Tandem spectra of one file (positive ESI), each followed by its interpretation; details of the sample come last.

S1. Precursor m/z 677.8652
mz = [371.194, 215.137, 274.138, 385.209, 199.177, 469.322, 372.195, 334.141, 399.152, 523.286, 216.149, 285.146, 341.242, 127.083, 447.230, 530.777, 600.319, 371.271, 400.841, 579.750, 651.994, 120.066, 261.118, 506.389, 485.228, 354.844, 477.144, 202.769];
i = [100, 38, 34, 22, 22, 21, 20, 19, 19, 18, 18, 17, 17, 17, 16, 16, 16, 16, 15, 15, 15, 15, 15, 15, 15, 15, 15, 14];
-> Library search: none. No confident formula. Fragments with one fitting formula: 120.066 C4H10NO3+. Elutes at 4.2 min.

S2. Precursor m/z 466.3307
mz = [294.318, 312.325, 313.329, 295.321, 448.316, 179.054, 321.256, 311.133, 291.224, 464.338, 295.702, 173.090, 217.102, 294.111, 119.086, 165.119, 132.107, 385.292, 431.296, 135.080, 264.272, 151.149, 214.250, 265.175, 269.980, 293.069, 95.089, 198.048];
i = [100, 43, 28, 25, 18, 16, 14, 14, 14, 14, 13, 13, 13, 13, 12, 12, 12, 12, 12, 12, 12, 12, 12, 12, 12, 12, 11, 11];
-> Best ion formula, uncertain: C23H49NO6P+. Elutes at 7.7 min.

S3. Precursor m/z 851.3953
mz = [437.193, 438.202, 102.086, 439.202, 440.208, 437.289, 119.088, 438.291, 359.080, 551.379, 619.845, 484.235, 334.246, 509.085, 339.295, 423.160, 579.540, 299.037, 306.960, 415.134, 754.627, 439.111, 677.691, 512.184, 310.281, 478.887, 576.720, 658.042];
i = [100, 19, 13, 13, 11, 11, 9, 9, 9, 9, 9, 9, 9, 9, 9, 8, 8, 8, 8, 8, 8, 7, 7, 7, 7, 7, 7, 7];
ann = ["", "", "", "C31H28NaO+", "C31H29NaO+•", "", "", "", "", "", "", "", "", "C27H18NaO9+", "", "", "", "C10H12NaO9+", "", "", "", "", "", "", "", "", "", ""]
-> Best ion formula, uncertain: C48H60NaO12+. A better scan would help confirm this. Elutes at 6.0 min.

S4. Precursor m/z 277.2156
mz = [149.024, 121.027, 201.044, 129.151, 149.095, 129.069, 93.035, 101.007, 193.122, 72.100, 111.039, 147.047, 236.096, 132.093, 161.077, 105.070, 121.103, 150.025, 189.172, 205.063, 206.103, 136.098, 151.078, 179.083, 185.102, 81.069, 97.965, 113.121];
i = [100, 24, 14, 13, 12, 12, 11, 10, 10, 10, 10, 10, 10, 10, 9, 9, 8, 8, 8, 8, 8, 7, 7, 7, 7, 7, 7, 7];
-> Best ion formula, uncertain: C18H29O2+. Some main peaks are unassigned, so the spectrum may be mixed. Elutes at 7.1 min.

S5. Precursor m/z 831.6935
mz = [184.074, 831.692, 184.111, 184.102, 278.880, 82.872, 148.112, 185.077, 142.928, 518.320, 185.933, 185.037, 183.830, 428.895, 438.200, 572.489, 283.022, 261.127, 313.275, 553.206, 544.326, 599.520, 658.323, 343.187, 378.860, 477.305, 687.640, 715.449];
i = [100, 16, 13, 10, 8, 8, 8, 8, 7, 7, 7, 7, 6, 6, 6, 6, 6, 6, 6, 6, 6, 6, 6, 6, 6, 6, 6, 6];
ann = ["", "", "C13H14N+", "", "", "", "C10H14N+", "", "", "", "", "C8H10O3P+", "", "", "", "", "", "C19H17O+", "", "", "", "", "", "", "", "", "", ""]
-> A weak lead: SM 42:0;O4, C47H97N2O8P, [M+H-H2O]+. Elutes at 6.6 min.

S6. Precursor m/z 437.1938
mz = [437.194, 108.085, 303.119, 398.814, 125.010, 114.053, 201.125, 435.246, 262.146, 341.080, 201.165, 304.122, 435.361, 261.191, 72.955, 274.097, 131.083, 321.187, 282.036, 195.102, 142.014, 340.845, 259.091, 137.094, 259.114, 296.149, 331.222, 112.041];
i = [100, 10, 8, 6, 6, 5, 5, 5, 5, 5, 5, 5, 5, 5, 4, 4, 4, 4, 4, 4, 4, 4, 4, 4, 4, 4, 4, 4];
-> Best ion formula, uncertain: C24H30NaO6+. A better scan would help confirm this. Elutes at 6.1 min.

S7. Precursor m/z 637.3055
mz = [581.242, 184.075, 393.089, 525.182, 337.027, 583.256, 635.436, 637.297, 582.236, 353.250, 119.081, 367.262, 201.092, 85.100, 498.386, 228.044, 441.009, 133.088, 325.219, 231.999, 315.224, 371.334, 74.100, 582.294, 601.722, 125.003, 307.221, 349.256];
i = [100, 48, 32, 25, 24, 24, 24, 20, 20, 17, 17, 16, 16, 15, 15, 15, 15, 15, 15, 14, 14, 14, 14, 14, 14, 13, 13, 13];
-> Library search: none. No confident formula. Mass differences fit C4H8 to 581.242. Fragments with one fitting formula: 119.081 C4H11N2O2+. Elutes at 8.1 min.

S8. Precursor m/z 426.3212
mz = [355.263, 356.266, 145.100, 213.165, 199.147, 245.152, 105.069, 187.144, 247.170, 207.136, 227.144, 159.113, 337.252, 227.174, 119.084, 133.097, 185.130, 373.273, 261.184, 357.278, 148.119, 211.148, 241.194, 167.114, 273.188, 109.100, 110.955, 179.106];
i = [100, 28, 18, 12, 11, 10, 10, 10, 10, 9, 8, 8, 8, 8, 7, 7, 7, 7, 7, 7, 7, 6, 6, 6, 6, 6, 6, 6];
ann = ["C24H35O2+ (H9NO3 lost)", "", "", "", "C15H19+", "", "C8H9+", "", "", "", "C16H19O+", "", "C24H33O+ (H11NO4 lost)", "", "", "", "", "C24H37O3+ (2 H2O + NH3 lost)", "", "", "", "C16H19+", "", "", "", "C8H13+", "", "C11H15O2+"]
-> [M+NH4]+ of C24H40O5; a weak lead is cholic acid, CC(CCC(=O)O)C1CCC2C3C(O)CC4CC(O)CCC4(C)C3CC(O)C12C or something close to it. Class: Steroids and steroid derivatives. A better scan would help confirm this. Elutes at 5.5 min.

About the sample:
Organism listed for the study: Pseudomonas aeruginosa group
Instrument: maXis
Setting: pH 8.5
Health: cystic fibrosis
Material: sputum culture in artificial CF medium
Project: WinCF pH Experiments
